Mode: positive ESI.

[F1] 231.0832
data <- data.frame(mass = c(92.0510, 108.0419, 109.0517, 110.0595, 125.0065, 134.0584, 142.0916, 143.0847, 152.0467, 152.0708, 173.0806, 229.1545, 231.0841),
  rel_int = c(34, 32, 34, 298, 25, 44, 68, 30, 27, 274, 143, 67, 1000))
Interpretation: By mass alone: 143.0847 C11H11+. Formula: undetermined. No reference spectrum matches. Eluted at 0.5 min.

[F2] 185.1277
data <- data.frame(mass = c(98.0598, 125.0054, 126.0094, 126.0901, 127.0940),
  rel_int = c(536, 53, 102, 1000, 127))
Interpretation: Likely N-[3-(2-oxopyrrolidin-1-yl)propyl]acetamide, CC(=O)NCCCN1CCCC1=O (C9H16N2O2, [M+H]+). (p = 0.75). Eluted at 0.7 min.
Ranked candidates for C9H16N2O2 [M+H]+: N-[3-(2-oxopyrrolidin-1-yl)propyl]acetamide, CC(=O)NCCCN1CCCC1=O: 75%; none of these: 25%
Assigned peaks: m/z 126.0901 C7H12NO+ (piece *CCCN1CCCC1=O); m/z 98.0598 C5H8NO+

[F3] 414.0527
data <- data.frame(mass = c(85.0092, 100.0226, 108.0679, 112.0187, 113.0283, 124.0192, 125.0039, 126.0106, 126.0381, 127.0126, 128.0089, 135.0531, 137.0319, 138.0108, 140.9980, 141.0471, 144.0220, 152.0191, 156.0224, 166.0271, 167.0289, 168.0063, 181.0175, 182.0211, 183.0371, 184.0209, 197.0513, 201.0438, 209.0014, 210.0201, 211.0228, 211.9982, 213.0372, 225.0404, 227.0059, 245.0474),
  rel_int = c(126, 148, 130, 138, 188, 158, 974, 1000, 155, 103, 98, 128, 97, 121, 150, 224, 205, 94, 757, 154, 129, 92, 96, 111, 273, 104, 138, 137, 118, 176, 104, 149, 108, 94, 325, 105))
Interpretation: Tentative composition C14H16N5O6S2+. (p = 0.69). Eluted at 1.0 min.
Assigned peaks: m/z 210.0201 C9H8NO3S+; m/z 209.0014 C8H5N2O3S+; m/z 181.0175 C6H5N4OS+; m/z 167.0289 C3H7N2O6+; m/z 156.0224 C5H6N3OS+; m/z 144.0220 C4H6N3OS+; m/z 141.0471 C6H9N2S+; m/z 140.9980 C4H3N3OS+•; m/z 138.0108 C5H4N3S+; m/z 135.0531 C5H5N5+•; m/z 128.0089 C3H2N3O3+; m/z 126.0106 C4H4N3S+; m/z 125.0039 C4H3N3S+•; m/z 108.0679 C6H8N2+•

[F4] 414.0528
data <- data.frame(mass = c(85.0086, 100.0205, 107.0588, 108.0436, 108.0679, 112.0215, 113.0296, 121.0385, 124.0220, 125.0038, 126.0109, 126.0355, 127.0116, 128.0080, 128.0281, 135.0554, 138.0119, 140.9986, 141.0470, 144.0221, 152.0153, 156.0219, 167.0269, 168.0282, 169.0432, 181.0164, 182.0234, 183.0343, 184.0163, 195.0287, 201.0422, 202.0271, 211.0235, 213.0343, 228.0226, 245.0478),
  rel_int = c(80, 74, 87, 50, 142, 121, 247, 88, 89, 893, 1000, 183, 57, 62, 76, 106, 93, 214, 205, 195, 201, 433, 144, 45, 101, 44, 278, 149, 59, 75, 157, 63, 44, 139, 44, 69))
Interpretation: Tentative composition C14H16N5O6S2+. (p = 0.69). Eluted at 1.1 min.
Assigned peaks: m/z 184.0163 C6H6N3O2S+; m/z 167.0269 C7H7N2OS+; m/z 156.0219 C5H6N3OS+; m/z 152.0153 C7H6NOS+; m/z 144.0221 C4H6N3OS+; m/z 141.0470 C6H9N2S+; m/z 140.9986 C4H3N3OS+•; m/z 138.0119 C5H4N3S+; m/z 135.0554 C7H7N2O+; m/z 128.0080 C3H2N3O3+; m/z 126.0109 C4H4N3S+; m/z 125.0038 C4H3N3S+•; m/z 121.0385 C6H5N2O+; m/z 112.0215 C5H6NS+; m/z 108.0679 C6H8N2+•; m/z 108.0436 C6H6NO+; m/z 100.0205 C4H6NS+

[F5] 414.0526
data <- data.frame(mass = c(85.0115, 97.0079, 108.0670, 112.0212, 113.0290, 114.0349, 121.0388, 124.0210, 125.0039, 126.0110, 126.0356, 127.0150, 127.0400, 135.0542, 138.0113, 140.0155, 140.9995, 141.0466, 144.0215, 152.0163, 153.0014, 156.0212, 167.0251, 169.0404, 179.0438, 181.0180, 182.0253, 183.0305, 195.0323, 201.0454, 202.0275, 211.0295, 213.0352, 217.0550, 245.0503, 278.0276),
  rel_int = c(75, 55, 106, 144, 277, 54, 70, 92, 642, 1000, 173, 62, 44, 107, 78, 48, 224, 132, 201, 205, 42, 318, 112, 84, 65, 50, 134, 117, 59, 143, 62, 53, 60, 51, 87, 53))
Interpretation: Tentative composition C14H16N5O6S2+. (p = 0.69). Eluted at 1.1 min.
Assigned peaks: m/z 217.0550 C6H9N4O5+; m/z 182.0253 C8H8NO2S+; m/z 181.0180 C6H5N4OS+; m/z 179.0438 C8H7N2O3+; m/z 167.0251 C5H5N5S+•; m/z 156.0212 C5H6N3OS+; m/z 152.0163 C7H6NOS+; m/z 144.0215 C4H6N3OS+; m/z 141.0466 C6H9N2S+; m/z 140.9995 C6H5O2S+; m/z 140.0155 C6H6NOS+; m/z 138.0113 C5H4N3S+; m/z 135.0542 C7H7N2O+; m/z 126.0110 C4H4N3S+; m/z 125.0039 C4H3N3S+•; m/z 124.0210 C6H6NS+; m/z 121.0388 C6H5N2O+; m/z 112.0212 C5H6NS+; m/z 108.0670 C6H8N2+•

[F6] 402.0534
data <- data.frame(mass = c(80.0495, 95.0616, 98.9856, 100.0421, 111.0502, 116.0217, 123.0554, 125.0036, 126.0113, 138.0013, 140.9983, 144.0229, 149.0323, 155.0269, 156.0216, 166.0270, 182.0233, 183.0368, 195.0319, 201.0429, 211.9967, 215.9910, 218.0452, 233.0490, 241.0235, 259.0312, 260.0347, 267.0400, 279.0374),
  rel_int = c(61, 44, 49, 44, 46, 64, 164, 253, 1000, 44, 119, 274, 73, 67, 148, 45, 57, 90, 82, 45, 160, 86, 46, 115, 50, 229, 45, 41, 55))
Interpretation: Tentatively CON=C(C(=O)NC(C(=O)O)C1NC(C(=O)O)=CCS1)c1csc(N)n1 (C13H15N5O6S2, [M+H]+). Likely class: Lactams. (p = 0.59). Eluted at 1.3 min.
Ranked candidates for C13H15N5O6S2 [M+H]+: CON=C(C(=O)NC(C(=O)O)C1NC(C(=O)O)=CCS1)c1csc(N)n1: 59%; none of these: 41%
Assigned peaks: m/z 279.0374 C7H11N4O6S+; m/z 259.0312 C8H11N4O2S2+; m/z 233.0490 C10H9N4OS+; m/z 166.0270 C3H8N3O3S+; m/z 156.0216 C5H6N3OS+; m/z 155.0269 C6H7N2OS+; m/z 144.0229 C4H6N3OS+; m/z 140.9983 C4H3N3OS+•; m/z 126.0113 C4H4N3S+; m/z 125.0036 C4H3N3S+•; m/z 123.0554 C6H7N2O+; m/z 80.0495 C5H6N+

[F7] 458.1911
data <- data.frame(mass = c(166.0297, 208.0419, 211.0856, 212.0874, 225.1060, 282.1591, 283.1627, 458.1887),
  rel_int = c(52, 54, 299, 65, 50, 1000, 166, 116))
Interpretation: Ion C23H28N3O7+, likely [M+H]+ of C23H27N3O7; structure open. (p = 0.73). Eluted at 1.4 min.
Ranked candidates for C23H27N3O7 [M+H]+: CN1CCN2c3ncc(OC4OC(C(=O)O)C(O)C(O)C4O)cc3Cc3ccccc3C2C1: 46%; none of these: 54%
Assigned peaks: m/z 458.1887 C23H28N3O7+ (precursor); m/z 282.1591 C17H20N3O+; m/z 225.1060 C7H17N2O6+; m/z 211.0856 C13H11N2O+

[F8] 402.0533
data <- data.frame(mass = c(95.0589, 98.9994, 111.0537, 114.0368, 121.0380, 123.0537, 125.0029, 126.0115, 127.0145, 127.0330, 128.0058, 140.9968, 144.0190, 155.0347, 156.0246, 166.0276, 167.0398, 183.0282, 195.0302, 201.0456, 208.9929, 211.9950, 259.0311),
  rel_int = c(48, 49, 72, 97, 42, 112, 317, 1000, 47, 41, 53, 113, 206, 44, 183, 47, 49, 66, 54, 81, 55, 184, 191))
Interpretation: Tentatively CON=C(C(=O)NC(C(=O)O)C1NC(C(=O)O)=CCS1)c1csc(N)n1 (C13H15N5O6S2, [M+H]+). (p = 0.60). Eluted at 1.4 min.
Ranked candidates for C13H15N5O6S2 [M+H]+: CON=C(C(=O)NC(C(=O)O)C1NC(C(=O)O)=CCS1)c1csc(N)n1: 60%; none of these: 40%
Assigned peaks: m/z 259.0311 C8H11N4O2S2+; m/z 126.0115 C4H4N3S+; m/z 125.0029 C4H3N3S+•; m/z 114.0368 C5H8NS+

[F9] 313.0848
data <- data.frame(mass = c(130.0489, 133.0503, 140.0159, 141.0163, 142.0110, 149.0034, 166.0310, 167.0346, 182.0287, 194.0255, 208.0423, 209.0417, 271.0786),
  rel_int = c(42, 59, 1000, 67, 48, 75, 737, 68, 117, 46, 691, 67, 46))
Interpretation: Likely Acetaminophen mercapturate, CC(=O)Nc1ccc(O)c(SCC(NC(C)=O)C(=O)O)c1 (C13H16N2O5S, [M+H]+). (p = 0.79). Eluted at 1.5 min.
Ranked candidates for C13H16N2O5S [M+H]+: Acetaminophen mercapturate, CC(=O)Nc1ccc(O)c(SCC(NC(C)=O)C(=O)O)c1: 79%; none of these: 21%
Assigned peaks: m/z 208.0423 C10H10NO2S+; m/z 194.0255 C9H8NO2S+; m/z 166.0310 C8H8NOS+; m/z 140.0159 C6H6NOS+; m/z 130.0489 C5H8NO3+ (piece *CC(NC(C)=O)C(=O)O)

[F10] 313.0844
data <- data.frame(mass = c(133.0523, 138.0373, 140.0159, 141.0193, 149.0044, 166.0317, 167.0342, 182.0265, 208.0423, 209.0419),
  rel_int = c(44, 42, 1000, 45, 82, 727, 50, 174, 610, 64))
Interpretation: Likely Acetaminophen mercapturate, CC(=O)Nc1ccc(O)c(SCC(NC(C)=O)C(=O)O)c1 (C13H16N2O5S, [M+H]+). (p = 0.79). Eluted at 1.5 min.
Ranked candidates for C13H16N2O5S [M+H]+: Acetaminophen mercapturate, CC(=O)Nc1ccc(O)c(SCC(NC(C)=O)C(=O)O)c1: 79%; none of these: 21%
Assigned peaks: m/z 208.0423 C10H10NO2S+; m/z 182.0265 C8H8NO2S+ (piece *Sc1cc(NC(C)=O)ccc1O); m/z 166.0317 C8H8NOS+; m/z 149.0044 C8H5OS+; m/z 140.0159 C6H6NOS+; m/z 138.0373 C7H8NS+

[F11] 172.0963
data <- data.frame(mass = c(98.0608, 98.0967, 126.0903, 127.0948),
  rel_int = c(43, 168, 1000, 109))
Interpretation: Ion C8H14NO3+, likely [M+H]+ of C8H13NO3; structure open. This scan alone may not settle the call. (p = 0.92). Eluted at 1.7 min.
Assigned peaks: m/z 126.0903 C7H12NO+; m/z 98.0967 C6H12N+

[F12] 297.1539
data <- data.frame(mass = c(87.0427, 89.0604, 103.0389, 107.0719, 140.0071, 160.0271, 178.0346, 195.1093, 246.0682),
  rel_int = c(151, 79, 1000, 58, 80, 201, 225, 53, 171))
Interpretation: Tentative composition C12H25O8+. (p = 0.85). Eluted at 1.7 min.
Assigned peaks: m/z 103.0389 C4H7O3+; m/z 87.0427 C4H7O2+

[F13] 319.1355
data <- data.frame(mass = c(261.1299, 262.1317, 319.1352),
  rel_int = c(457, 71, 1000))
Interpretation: Tentative composition C12H24NaO8+. (p = 0.80). Eluted at 1.7 min.
Assigned peaks: m/z 319.1352 C12H24NaO8+ (precursor); m/z 261.1299 C10H22NaO6+

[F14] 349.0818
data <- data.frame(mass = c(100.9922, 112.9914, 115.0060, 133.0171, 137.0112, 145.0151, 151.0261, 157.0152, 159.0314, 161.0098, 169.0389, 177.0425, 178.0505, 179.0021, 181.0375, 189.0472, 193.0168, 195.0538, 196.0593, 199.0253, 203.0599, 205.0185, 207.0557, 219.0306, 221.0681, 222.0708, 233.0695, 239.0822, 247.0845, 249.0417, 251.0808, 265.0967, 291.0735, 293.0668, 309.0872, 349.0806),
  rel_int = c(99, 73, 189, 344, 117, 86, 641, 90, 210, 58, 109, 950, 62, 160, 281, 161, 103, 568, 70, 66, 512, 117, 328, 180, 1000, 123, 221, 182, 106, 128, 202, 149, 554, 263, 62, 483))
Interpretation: Reads as metal adduct ion. (p = 0.53). Eluted at 1.8 min.

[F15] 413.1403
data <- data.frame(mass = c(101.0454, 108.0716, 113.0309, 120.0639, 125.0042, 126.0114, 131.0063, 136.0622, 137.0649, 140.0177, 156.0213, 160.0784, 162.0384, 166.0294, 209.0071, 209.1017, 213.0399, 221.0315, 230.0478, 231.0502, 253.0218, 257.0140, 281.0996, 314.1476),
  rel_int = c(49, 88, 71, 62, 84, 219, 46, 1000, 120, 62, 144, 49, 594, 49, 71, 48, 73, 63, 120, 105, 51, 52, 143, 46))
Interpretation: Tentatively N6-Threonylcarbamoyladenosine, CC(O)C(NC(=O)Nc1ncnc2c1ncn2C1OC(CO)C(O)C1O)C(=O)O (C15H20N6O8, [M+H]+). (p = 0.70). Eluted at 2.0 min.
Ranked candidates for C15H20N6O8 [M+H]+: N6-Threonylcarbamoyladenosine, CC(O)C(NC(=O)Nc1ncnc2c1ncn2C1OC(CO)C(O)C1O)C(=O)O: 70%; CC(O)C(NC(=O)Nc1ncnc2c1ncn2C1(CO)OCC(O)C1O)C(=O)O: 6%; none of these: 24%
Assigned peaks: m/z 257.0140 C7H5N4O7+; m/z 209.0071 C9H5O6+; m/z 162.0384 C5H8NO5+; m/z 140.0177 C2H6NO6+; m/z 136.0622 C7H8N2O+•

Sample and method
Species: Homo sapiens
Acquired on: maXis
Material: plasma
Data set: S aureus infection biomarkers
MassIVE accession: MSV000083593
